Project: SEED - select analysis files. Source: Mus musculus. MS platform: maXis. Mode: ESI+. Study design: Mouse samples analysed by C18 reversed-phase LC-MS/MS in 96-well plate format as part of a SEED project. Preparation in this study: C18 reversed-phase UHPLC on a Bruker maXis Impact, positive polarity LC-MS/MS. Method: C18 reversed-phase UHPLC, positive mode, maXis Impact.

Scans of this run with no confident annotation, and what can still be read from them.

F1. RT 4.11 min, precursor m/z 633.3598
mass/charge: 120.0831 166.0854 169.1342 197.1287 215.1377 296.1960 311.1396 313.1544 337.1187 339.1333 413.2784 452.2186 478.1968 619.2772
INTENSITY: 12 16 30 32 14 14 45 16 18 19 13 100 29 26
ion: - [C7H10N4O+•] [C9H17N2O+] [C10H17N2O2+] - - [C18H19N2O3+] - [C19H17N2O4+] - - [C27H32O6+•] - -
ID: Tentative composition C31H49N6O8+.
Possible structures for C31H48N6O8 [M+H]+ (probability): CC(C)C(NC(=O)C(NC(=O)C(NC(=O)C1CCCN1C(=O)C(Cc1ccc(O)cc1)NC(=O)CN)C(C)C)C(C)C)C(=O)O (in silico) 21% | none of these 79%

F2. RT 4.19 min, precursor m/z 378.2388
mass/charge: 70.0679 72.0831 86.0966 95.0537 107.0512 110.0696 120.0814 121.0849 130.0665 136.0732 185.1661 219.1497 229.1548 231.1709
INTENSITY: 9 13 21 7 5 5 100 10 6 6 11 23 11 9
ion: - - [C5H12N+] - - - [C8H10N+] - - - [C10H21N2O+] [C13H19N2O+] [C11H21N2O3+] [C11H23N2O3+]
ID: Likely formula C20H31N3O4 ([M+H]+, ion C20H32N3O4+).
Possible structures for C20H31N3O4 [M+H]+ (probability): Phe-Val-Ile, CCC(C)C(NC(=O)C(NC(=O)C(N)Cc1ccccc1)C(C)C)C(=O)O 5% | Phe-Leu-Val, CC(C)CC(NC(=O)C(N)Cc1ccccc1)C(=O)NC(C(=O)O)C(C)C 5% | Phe-Ile-Val, CCC(C)C(NC(=O)C(N)Cc1ccccc1)C(=O)NC(C(=O)O)C(C)C 4% | none of these 86%

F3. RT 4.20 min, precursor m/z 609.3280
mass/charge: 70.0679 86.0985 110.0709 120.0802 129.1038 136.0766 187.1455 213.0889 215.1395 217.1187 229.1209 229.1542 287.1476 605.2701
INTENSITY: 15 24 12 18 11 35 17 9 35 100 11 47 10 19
ion: - - [C5H8N3+] [C8H10N+] - [C8H10NO+] [C9H19N2O2+] - [C10H19N2O3+] [C9H17N2O4+] [C13H15N3O+•] - [C12H21N3O5+•] -
ID: Likely formula C33H44N4O7 ([M+H]+, ion C33H45N4O7+). This scan alone may not settle the call.

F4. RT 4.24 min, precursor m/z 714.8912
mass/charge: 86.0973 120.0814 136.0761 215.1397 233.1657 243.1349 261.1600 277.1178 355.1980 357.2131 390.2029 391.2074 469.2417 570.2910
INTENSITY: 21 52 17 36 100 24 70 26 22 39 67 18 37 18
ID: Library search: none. No confident formula. Small ions: 136.0761 C8H10NO+, 120.0814 C8H10N+, 86.0973 C5H12N+. Possible markers: 136.0761 (tyrosine immonium), 120.0814 (phenylalanine immonium), 86.0973 (leucine or isoleucine immonium).

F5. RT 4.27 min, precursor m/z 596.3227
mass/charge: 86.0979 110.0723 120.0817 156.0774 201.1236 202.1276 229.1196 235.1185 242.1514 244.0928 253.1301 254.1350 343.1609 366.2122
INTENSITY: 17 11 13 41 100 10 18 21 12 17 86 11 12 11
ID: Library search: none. No confident formula. Small ions: 156.0774 C6H10N3O2+, 120.0817 C8H10N+.

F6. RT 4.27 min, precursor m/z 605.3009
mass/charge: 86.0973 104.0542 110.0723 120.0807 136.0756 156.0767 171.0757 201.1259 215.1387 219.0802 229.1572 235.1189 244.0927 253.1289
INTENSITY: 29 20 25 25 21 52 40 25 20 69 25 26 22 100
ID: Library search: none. No confident formula. Small ions: 156.0767 C6H10N3O2+, 120.0807 C8H10N+, 86.0973 C5H12N+. Possible markers: 120.0807 (phenylalanine immonium), 86.0973 (leucine or isoleucine immonium).

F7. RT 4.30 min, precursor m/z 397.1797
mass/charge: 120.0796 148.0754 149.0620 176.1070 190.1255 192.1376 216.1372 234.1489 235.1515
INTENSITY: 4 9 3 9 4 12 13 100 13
ion: - [C9H10NO+] - [C11H14NO+] - - - [C14H20NO2+] -
ID: Tentative composition C19H29N2O5S+. This scan alone may not settle the call.

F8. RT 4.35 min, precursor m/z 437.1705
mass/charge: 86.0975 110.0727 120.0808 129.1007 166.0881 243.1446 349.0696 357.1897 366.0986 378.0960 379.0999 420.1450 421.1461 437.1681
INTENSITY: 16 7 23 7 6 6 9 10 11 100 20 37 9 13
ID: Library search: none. Formula candidates: C16H29N4O8S+, score 0.43. Precursor loses NH3 to 420.1450. Small ions: 120.0808 C8H10N+. Possible markers: 120.0808 (phenylalanine immonium).
